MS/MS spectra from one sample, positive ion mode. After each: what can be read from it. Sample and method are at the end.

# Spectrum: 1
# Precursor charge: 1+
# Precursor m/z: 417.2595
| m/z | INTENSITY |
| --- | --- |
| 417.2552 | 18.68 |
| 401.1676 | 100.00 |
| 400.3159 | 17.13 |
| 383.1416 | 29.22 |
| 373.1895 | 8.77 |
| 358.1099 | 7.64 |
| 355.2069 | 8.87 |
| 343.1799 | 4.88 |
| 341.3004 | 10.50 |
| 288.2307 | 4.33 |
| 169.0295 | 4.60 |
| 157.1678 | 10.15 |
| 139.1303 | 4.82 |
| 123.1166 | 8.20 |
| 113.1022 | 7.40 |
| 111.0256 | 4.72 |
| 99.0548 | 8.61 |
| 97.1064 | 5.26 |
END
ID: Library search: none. No formula scored well. Small ions: 123.1166 C9H15+, 99.0548 C4H7N2O+. tR 1.2 min.

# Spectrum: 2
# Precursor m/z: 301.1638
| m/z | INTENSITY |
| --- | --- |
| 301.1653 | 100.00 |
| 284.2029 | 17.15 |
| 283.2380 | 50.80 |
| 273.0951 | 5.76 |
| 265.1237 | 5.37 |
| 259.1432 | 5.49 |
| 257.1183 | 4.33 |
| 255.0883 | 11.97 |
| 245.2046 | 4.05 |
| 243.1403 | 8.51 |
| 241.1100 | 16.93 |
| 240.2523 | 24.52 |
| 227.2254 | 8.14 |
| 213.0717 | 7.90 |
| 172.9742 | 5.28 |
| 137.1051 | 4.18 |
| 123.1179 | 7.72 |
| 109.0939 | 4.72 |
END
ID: Best ion formula, uncertain: C15H25O6+. Another ion of the same compound would help confirm this. tR 3.6 min.

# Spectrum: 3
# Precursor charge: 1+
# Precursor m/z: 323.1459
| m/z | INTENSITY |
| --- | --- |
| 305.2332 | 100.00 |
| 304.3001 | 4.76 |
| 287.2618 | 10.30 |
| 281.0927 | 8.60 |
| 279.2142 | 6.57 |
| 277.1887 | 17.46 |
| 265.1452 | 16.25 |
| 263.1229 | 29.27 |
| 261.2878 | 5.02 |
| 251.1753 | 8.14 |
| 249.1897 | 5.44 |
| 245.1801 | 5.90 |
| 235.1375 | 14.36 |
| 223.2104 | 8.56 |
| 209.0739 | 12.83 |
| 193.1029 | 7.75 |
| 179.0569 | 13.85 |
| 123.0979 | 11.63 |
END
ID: Best ion formula, uncertain: C15H24NaO6+. Another ion of the same compound would help confirm this. tR 4.0 min.

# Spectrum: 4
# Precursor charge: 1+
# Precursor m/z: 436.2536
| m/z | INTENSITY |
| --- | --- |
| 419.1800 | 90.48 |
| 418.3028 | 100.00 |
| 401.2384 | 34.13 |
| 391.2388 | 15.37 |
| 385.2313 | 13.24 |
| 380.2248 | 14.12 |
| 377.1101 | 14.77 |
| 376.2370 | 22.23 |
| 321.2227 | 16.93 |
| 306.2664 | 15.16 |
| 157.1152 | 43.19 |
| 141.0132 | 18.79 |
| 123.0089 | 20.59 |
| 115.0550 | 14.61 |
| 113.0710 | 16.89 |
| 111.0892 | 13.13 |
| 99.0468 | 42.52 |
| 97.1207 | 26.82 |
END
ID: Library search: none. No formula scored well. Small ions: 115.0550 C9H7+, 113.0710 C5H9N2O+. tR 5.0 min.

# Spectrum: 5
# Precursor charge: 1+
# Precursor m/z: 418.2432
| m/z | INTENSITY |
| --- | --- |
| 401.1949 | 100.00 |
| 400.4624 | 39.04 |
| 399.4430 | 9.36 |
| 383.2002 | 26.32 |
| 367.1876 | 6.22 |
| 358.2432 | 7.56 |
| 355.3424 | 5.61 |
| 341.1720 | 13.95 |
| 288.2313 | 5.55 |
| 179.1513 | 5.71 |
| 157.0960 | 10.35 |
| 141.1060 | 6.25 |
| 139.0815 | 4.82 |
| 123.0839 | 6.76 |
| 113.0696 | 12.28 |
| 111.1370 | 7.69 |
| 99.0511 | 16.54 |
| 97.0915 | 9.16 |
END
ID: Best ion formula, uncertain: C20H36NO8+. This scan alone may not settle the call. tR 6.6 min.

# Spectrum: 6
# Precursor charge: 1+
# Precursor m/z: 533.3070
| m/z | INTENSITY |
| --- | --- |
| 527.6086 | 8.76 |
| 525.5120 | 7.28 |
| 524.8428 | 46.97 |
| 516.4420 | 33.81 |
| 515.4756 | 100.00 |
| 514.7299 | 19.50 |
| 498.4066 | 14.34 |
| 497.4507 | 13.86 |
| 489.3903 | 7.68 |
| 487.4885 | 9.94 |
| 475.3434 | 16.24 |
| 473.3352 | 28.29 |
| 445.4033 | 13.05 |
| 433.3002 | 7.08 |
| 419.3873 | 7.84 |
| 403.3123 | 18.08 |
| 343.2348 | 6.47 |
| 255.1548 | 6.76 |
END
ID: Best ion formula, uncertain: C30H45O8+. This scan alone may not settle the call. Some main peaks are unassigned, so the spectrum may be mixed. tR 7.7 min.

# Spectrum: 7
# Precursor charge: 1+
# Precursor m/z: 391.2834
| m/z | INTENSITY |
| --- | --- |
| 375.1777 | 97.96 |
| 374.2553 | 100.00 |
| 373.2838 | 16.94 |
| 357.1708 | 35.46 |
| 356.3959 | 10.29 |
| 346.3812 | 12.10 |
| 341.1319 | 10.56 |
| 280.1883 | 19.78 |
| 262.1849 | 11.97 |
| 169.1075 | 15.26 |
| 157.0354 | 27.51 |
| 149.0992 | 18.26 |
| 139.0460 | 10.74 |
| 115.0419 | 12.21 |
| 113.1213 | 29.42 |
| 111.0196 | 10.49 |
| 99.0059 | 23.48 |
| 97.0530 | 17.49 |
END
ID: Best ion formula, uncertain: C24H39O4+. This scan alone may not settle the call. tR 7.8 min.

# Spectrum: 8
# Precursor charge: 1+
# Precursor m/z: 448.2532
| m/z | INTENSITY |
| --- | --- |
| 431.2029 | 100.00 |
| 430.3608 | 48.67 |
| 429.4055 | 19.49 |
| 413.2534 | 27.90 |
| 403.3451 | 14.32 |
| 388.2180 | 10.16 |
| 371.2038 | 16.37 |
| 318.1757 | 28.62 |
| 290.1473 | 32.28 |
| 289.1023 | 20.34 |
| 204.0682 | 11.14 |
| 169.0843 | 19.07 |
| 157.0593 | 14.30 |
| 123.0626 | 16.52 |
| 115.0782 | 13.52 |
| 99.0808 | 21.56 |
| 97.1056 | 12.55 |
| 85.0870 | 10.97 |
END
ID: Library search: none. No formula scored well. Small ions: 99.0808 C6H11O+. tR 8.1 min.

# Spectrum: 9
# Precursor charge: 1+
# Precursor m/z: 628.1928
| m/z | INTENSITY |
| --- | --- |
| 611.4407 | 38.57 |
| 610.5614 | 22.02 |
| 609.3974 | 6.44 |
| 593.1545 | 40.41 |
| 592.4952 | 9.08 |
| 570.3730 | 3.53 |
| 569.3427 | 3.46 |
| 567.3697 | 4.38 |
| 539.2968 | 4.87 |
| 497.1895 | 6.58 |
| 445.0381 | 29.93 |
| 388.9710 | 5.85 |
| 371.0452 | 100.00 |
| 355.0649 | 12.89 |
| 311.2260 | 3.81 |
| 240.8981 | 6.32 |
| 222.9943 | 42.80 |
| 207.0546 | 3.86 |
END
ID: Reads as siloxane background ion. This scan alone may not settle the call. (p = 0.90). tR 10.2 min.

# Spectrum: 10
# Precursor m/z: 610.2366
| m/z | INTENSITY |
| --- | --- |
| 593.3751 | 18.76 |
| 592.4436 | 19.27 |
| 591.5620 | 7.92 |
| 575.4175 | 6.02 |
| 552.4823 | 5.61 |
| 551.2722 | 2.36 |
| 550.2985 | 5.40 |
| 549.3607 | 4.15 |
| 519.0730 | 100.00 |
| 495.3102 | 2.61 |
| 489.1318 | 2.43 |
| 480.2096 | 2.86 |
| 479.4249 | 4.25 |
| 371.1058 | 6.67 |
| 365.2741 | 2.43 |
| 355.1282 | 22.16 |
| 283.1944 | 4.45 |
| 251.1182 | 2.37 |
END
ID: Reads as siloxane background ion. This scan alone may not settle the call. (p = 0.93). tR 14.5 min.

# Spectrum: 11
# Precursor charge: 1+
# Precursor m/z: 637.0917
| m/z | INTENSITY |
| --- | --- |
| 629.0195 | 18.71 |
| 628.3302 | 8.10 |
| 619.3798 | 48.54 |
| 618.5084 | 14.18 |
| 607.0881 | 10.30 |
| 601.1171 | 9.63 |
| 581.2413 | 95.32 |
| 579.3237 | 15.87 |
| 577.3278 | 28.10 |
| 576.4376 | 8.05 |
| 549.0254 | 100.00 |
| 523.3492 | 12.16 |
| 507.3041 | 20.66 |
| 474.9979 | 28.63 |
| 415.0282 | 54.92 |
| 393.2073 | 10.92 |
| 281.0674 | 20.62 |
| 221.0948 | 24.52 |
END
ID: Reads as siloxane background ion. This scan alone may not settle the call. (p = 0.93). tR 16.8 min.

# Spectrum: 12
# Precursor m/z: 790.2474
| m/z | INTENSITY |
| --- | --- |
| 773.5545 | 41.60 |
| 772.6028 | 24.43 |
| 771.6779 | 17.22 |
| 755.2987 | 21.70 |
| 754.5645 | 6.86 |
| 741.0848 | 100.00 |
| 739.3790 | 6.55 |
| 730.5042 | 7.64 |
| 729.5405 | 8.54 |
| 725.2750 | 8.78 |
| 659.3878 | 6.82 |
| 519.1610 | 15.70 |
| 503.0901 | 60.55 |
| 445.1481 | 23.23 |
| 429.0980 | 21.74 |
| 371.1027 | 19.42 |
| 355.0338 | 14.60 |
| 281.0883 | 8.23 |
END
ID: Reads as siloxane background ion. This scan alone may not settle the call. (p = 0.93). tR 17.4 min.

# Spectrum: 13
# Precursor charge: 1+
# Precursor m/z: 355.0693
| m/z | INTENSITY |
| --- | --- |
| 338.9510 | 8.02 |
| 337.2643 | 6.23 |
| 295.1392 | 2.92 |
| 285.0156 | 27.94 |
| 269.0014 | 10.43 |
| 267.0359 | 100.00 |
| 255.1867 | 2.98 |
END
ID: Reads as siloxane background ion. This scan alone may not settle the call. (p = 0.93). tR 17.6 min.

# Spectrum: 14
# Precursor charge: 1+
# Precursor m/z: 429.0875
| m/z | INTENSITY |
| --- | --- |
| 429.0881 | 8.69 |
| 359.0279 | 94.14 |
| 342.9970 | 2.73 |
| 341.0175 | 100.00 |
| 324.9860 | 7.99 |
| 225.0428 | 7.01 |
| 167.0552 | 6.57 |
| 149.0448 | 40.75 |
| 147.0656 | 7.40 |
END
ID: Reads as siloxane background ion. (p = 0.95). tR 17.6 min.

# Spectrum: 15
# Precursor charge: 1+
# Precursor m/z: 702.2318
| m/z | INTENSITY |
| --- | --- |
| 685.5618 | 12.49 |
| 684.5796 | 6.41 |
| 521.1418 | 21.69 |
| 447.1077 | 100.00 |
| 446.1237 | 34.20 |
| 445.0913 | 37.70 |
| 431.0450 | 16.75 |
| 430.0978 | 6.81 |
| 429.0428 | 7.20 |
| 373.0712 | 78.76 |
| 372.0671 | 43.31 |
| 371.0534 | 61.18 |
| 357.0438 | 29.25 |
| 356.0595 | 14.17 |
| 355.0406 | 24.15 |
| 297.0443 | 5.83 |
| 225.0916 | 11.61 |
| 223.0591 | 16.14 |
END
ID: Reads as siloxane background ion. This scan alone may not settle the call. (p = 0.93). tR 18.3 min.

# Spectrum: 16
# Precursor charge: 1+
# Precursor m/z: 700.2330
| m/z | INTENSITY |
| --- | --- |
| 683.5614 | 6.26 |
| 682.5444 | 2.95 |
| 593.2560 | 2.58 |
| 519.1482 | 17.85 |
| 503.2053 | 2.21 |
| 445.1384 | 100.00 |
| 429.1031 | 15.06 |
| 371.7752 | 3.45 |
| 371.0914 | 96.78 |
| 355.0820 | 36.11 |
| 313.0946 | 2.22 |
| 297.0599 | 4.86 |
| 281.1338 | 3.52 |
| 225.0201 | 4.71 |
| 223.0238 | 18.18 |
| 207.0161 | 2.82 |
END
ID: Reads as siloxane background ion. This scan alone may not settle the call. (p = 0.93). tR 18.3 min.

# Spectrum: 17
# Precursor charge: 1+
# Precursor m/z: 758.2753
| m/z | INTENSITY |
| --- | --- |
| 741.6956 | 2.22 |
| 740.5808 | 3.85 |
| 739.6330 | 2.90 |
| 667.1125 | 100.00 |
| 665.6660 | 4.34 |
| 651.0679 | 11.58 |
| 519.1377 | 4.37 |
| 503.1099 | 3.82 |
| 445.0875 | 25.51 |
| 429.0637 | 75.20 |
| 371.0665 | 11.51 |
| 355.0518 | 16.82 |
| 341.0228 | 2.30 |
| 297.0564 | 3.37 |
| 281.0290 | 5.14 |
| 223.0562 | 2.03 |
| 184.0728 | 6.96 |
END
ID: Reads as siloxane background ion. This scan alone may not settle the call. (p = 0.93). tR 18.5 min.

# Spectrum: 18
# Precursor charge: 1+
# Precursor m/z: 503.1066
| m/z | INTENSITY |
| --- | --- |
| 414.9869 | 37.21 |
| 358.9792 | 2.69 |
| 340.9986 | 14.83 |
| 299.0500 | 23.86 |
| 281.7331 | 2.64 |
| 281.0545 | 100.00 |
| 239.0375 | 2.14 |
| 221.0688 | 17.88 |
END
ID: Reads as siloxane background ion. This scan alone may not settle the call. (p = 0.93). tR 18.7 min.

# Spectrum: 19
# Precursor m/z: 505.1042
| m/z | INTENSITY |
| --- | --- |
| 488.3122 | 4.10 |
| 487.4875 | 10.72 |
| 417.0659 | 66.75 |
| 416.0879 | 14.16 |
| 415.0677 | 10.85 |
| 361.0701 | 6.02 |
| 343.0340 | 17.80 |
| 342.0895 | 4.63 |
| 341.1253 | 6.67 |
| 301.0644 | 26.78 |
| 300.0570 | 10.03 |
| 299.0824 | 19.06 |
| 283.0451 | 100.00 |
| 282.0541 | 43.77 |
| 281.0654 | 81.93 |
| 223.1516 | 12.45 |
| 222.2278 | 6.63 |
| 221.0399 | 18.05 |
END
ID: Reads as siloxane background ion. This scan alone may not settle the call. (p = 0.93). tR 18.8 min.

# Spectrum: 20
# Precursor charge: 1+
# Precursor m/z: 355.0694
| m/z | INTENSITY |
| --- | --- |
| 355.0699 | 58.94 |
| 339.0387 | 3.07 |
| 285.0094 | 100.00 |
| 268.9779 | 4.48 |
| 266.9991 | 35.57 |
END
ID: Reads as siloxane background ion. (p = 0.95). tR 19.1 min.

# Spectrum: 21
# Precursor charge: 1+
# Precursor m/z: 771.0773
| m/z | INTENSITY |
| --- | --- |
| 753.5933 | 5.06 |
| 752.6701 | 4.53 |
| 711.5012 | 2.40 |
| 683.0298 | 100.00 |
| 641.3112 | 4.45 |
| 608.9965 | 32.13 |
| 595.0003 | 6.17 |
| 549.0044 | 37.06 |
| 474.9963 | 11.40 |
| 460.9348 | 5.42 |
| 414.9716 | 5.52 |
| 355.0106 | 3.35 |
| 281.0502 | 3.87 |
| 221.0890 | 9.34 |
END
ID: Reads as siloxane background ion. This scan alone may not settle the call. (p = 0.93). tR 19.6 min.

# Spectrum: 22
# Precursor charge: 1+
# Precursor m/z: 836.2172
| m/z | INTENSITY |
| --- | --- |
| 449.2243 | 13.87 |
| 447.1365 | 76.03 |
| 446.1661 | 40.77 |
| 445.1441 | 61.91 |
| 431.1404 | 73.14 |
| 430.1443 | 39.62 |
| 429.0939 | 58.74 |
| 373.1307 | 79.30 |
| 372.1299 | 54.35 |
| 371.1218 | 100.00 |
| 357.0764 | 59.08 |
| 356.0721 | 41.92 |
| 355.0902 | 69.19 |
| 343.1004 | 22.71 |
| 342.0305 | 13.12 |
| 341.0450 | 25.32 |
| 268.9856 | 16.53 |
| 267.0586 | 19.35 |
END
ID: Reads as siloxane background ion. This scan alone may not settle the call. (p = 0.93). tR 19.6 min.

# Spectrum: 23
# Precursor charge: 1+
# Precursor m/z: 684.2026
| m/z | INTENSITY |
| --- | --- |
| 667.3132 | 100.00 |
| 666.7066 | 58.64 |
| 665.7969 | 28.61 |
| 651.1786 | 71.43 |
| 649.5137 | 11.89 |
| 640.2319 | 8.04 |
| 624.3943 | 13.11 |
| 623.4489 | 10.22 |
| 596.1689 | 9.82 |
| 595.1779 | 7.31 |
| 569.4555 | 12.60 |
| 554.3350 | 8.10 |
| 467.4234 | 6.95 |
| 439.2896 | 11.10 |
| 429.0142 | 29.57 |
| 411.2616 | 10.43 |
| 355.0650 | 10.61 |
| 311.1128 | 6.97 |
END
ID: Reads as siloxane background ion. This scan alone may not settle the call. (p = 0.92). tR 20.8 min.

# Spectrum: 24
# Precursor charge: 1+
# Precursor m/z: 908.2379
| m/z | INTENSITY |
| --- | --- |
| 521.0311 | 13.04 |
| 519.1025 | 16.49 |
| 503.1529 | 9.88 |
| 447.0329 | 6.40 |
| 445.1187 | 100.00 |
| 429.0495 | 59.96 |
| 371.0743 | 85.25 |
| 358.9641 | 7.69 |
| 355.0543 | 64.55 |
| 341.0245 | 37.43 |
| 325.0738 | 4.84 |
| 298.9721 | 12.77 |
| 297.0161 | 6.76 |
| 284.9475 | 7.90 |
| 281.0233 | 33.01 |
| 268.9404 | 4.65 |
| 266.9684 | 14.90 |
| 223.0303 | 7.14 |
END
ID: Reads as siloxane background ion. This scan alone may not settle the call. (p = 0.93). tR 21.0 min.

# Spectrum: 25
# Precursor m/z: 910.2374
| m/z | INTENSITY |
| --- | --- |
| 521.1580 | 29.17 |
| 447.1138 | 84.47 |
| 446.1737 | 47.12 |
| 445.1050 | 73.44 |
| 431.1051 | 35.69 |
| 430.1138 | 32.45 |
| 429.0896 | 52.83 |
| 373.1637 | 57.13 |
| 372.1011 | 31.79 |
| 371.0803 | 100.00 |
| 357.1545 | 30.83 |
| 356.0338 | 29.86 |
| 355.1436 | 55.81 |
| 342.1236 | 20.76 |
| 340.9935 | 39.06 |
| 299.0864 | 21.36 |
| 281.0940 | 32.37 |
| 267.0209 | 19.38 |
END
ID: Reads as siloxane background ion. This scan alone may not settle the call. (p = 0.93). tR 21.0 min.

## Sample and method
MS platform: LTQ Velos ETD
Study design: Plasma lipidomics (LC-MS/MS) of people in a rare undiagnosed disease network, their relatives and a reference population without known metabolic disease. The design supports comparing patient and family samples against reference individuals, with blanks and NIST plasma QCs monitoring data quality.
Method: LC-MS/MS lipidomics positive mode
Run type: blank
Title: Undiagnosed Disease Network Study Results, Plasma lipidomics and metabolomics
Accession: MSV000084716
